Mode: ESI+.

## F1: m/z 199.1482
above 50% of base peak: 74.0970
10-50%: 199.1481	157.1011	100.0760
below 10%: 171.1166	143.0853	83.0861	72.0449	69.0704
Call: Tentative composition C15H19+. Some main peaks are unassigned, so the spectrum may be mixed. Elutes at 332 s.

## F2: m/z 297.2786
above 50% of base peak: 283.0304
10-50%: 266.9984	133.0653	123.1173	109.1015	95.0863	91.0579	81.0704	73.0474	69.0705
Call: Ion C19H37O2+, likely [M+H]+ of C19H36O2; structure open. Some main peaks are unassigned, so the spectrum may be mixed. Elutes at 363 s.

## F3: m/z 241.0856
above 50% of base peak: 163.0387 [C9H7O3+ (loss of C6H6)]	105.0338 [C7H5O+ (loss of C8H8O2)]
10-50%: 241.0854 [precursor]
Call: Tentatively methyl 4-benzoylbenzoate, COC(=O)c1ccc(C(=O)c2ccccc2)cc1 (C15H12O3, [M+H]+). Class: Benzene and substituted derivatives. Estimated probability 0.51. Elutes at 310 s.
Chance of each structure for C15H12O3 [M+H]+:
0.51 methyl 4-benzoylbenzoate, COC(=O)c1ccc(C(=O)c2ccccc2)cc1
0.03 Cc1cc2ooc2c(C(=O)c2ccccc2)c1C
0.46 something else

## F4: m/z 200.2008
above 50% of base peak: 200.2008 [precursor]
10-50%: 102.0917 [C5H12NO+ (loss of C7H14)]	88.0762 [C4H10NO+ (loss of C8H16)]	57.0705 [C4H9+ (loss of C8H17NO)]
below 10%: 116.1071 [C6H14NO+ (loss of C6H12)]	83.0861 [C6H11+ (loss of C6H15NO)]	74.0606 [C3H8NO+ (loss of C9H18)]	71.0862 [C5H11+ (loss of C7H15NO)]	71.0496 [C4H7O+ (loss of C8H19N)]	69.0704 [C5H9+ (loss of C7H17NO)]
Call: Likely Dodecanamide, CCCCCCCCCCCC(N)=O or a close isomer (C12H25NO, [M+H]+). Class: Fatty Acyls. Estimated probability 0.76. Elutes at 327 s.
Chance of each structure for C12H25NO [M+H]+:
0.76 Dodecanamide, CCCCCCCCCCCC(N)=O
0.24 something else

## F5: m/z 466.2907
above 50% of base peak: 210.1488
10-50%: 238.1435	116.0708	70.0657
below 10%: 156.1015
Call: Tentative formulas, best first: C24H40N3O6+, score 0.55. The first would be C24H39N3O6 as [M+H]+. Under C24H40N3O6+: main product ions: 238.1435 C13H20NO3+, 210.1488 C12H20NO2+, 156.1015 C8H14NO2+, 116.0708 C5H10NO2+, 70.0657 C4H8N+. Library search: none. Elutes at 293 s.

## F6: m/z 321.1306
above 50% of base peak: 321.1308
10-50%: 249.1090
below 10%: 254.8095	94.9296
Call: Tentative composition C15H22NaO6+. Elutes at 309 s.

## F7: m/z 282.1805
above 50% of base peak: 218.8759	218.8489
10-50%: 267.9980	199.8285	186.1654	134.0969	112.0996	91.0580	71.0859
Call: Low-mass fragments fit 134.0969 C9H12N+, 71.0859 C5H11+. No formula scored well. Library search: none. Elutes at 347 s.

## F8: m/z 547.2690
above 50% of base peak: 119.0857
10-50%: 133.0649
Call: Tentative formulas, best first: C33H39O7+, score 0.74. The first would be C33H38O7 as [M+H]+. Under C33H39O7+: assigned ions: 133.0649 C9H9O+, 119.0857 C9H11+. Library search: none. Elutes at 306 s.

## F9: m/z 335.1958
above 50% of base peak: 289.1909 [C17H25N2O2+ (loss of CH2O2)]	176.1071 [C11H14NO+ (loss of C7H13NO3)]	148.1120 [C10H14N+ (loss of C8H13NO4)]	120.0809 [C8H10N+]
10-50%: 261.1950	204.1021 [C12H14NO2+ (loss of C6H13NO2)]	154.1590 [C10H20N+ (loss of C8H7NO4)]	95.0495 [C6H7O+]	82.0657 [C5H8N+]	69.0704 [C5H9+]
Call: Ion C18H27N2O4+, likely [M+H]+ of C18H26N2O4; structure open. Class: Carboxylic acids and derivatives. Estimated probability 0.87. Elutes at 251 s.

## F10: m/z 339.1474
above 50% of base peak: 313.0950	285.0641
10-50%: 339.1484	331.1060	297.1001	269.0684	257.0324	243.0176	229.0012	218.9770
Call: Precursor loses C3H6 to 297.1001. No formula scored well. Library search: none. Elutes at 335 s.

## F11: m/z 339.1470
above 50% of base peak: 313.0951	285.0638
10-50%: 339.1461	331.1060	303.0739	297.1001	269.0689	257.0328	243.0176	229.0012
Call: Precursor loses C3H6 to 297.1001. No formula scored well. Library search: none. Elutes at 369 s.

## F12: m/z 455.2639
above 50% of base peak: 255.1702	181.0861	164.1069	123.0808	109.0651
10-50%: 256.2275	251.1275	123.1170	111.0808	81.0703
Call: Low-mass fragments fit 164.1069 C10H14NO+, 123.1170 C9H15+, 123.0808 C8H11O+, 111.0808 C7H11O+, 109.0651 C7H9O+, 81.0703 C6H9+. No formula scored well. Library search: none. Elutes at 258 s.

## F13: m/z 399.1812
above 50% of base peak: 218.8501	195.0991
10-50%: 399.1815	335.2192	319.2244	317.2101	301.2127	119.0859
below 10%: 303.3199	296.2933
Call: Precursor loses SO3 to 319.2244. Low-mass fragments fit 119.0859 C9H11+. No formula scored well. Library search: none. Elutes at 330 s.

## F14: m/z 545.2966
above 50% of base peak: 70.0657 [C4H8N+]
10-50%: 263.1386 [C14H19N2O3+]	72.0813 [C4H10N+]
Call: Tentative composition C28H41N4O7+. Estimated probability 0.86. Elutes at 260 s.

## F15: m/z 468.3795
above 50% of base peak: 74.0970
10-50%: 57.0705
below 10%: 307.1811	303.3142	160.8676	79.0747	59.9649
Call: Low-mass fragments fit 74.0970 C4H12N+. Tentative formulas, best first: C26H50N3O4+, score 0.21. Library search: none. Elutes at 363 s.

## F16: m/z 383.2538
above 50% of base peak: 224.1645 [C13H22NO2+ (loss of C7H13NO3)]	156.1019 [C8H14NO2+]
10-50%: 69.0703 [C5H9+]
below 10%: 345.7303	341.2474	303.3351	252.1589	133.0646 [C9H9O+]	117.0962	74.0972 [C4H12N+]
Call: Tentative composition C20H35N2O5+. Estimated probability 0.53. Elutes at 317 s.

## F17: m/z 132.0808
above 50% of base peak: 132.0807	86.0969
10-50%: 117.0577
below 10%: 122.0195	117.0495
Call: Composition C9H10N+; not identified further. Elutes at 251 s.

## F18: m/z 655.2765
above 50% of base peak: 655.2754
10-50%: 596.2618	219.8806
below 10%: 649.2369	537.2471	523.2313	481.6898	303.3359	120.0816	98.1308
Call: Tentative composition C34H40N4NaO8+. Another ion of the same compound would help confirm this. Elutes at 276 s.

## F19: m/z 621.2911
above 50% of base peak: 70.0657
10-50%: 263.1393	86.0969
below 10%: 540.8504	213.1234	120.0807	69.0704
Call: Low-mass fragments fit 86.0969 C5H12N+, 70.0657 C4H8N+. No formula scored well. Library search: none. Elutes at 260 s.

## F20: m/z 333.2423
above 50% of base peak: 91.0547 [C7H7+]	59.0498 [C3H7O+]
10-50%: 333.2413 [precursor]	305.1852	241.2716	189.0908 [C12H13O2+ (loss of C9H20O)]	92.0579	83.0860 [C6H11+]	71.0861 [C5H11+]	58.0658
Call: Ion C21H33O3+, likely [M+H]+ of C21H32O3; structure open. Estimated probability 0.84. Elutes at 325 s.
Chance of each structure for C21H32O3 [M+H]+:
0.08 Camphosterol A, CC(C=CC(C)C1CCC2C3=CC(=O)OC3CCC21C)C(C)CO
0.04 Fusariumin C, CCC(C)C(C)C=CC(C)C1CCC2=C(C(=O)O)C(=O)CCC21C
0.88 something else

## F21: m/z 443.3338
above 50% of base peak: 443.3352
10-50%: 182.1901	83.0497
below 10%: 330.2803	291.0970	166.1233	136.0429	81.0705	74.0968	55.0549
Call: Tentative composition C23H48NaO6+. Another ion of the same compound would help confirm this. Elutes at 356 s.

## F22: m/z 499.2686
above 50% of base peak: 147.0804 [C10H11O+]
10-50%: 81.0337 [C5H5O+]
below 10%: 153.0906 [C9H13O2+]	133.1016 [C10H13+]	123.0807 [C8H11O+]	91.0545 [C7H7+]
Call: Ion C29H39O7+, likely [M+H]+ of C29H38O7; structure open. Estimated probability 0.76. Elutes at 346 s.

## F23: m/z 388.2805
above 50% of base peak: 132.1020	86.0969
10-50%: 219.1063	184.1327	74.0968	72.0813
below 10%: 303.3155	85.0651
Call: Tentative formulas, best first: C19H38N3O5+, score 0.54. The first would be C19H37N3O5 as [M+H]+. Under C19H38N3O5+: fragments: 184.1327 C10H18NO2+, 132.1020 C6H14NO2+, 86.0969 C5H12N+, 85.0651 C5H9O+, 74.0968 C4H12N+, 72.0813 C4H10N+. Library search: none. Elutes at 280 s.

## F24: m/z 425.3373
above 50% of base peak: 425.3369 [precursor]
10-50%: 226.2162 [C14H28NO+ (loss of C10H17NO3)]	225.1596 [C12H21N2O2+]	164.1071 [C10H14NO+]
below 10%: 303.3278	170.1182 [C9H16NO2+]	138.1279 [C9H16N+]	136.1120 [C9H14N+]	98.0602 [C5H8NO+]	74.0970 [C4H12N+]
Call: Tentative composition C24H45N2O4+. Estimated probability 0.78. Elutes at 265 s.

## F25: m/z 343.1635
above 50% of base peak: 240.2323	218.8602	86.0968 [C5H12N+]
10-50%: 343.1617 [precursor]	184.1332 [C10H18NO2+ (loss of C7H6NNaO2)]	150.0911 [C9H12NO+ (loss of C8H12NNaO3)]	132.1018 [C6H14NO2+]	122.0962 [C8H12N+]	72.0813 [C4H10N+]
below 10%: 279.0578
Call: Composition C17H24N2NaO4+; not identified further. Class: Carboxylic acids and derivatives. Another ion of the same compound would help confirm this. Estimated probability 0.94. Elutes at 271 s.

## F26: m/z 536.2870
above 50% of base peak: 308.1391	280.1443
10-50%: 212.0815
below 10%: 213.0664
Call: No formula scored well. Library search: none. Elutes at 330 s.

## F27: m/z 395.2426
above 50% of base peak: 209.1171 [C12H17O3+ (loss of C10H18O3)]	196.2059	195.1491	164.1069	125.0962 [C8H13O+]	98.0604	81.0340 [C5H5O+]	69.0705 [C5H9+]
10-50%: 151.1118 [C10H15O+]	111.0442 [C6H7O2+]
Call: Tentative composition C22H35O6+. Estimated probability 0.76. Elutes at 280 s.

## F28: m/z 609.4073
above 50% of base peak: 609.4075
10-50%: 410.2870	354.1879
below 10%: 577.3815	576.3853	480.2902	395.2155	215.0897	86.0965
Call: Precursor loses CH4O to 577.3815. Low-mass fragments fit 86.0965 C5H12N+. No formula scored well. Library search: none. Elutes at 261 s.

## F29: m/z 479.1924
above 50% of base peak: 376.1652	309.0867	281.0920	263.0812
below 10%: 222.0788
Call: Tentative formulas, best first: C25H27N4O6+, score 0.48. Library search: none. Elutes at 273 s.

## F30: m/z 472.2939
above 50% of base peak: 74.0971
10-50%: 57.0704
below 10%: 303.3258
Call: Low-mass fragments fit 74.0971 C4H12N+, 57.0704 C4H9+. Tentative formulas, best first: C21H46NO8S+, score 0.09. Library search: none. Elutes at 336 s.

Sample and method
Listed for the study as a whole: Botrytis cinerea, Bacillus subtilis
MS platform: Q Exactive HF
Sample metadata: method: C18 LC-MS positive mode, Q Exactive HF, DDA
Title: Botrytis-Bacillus - Interaction
Tags: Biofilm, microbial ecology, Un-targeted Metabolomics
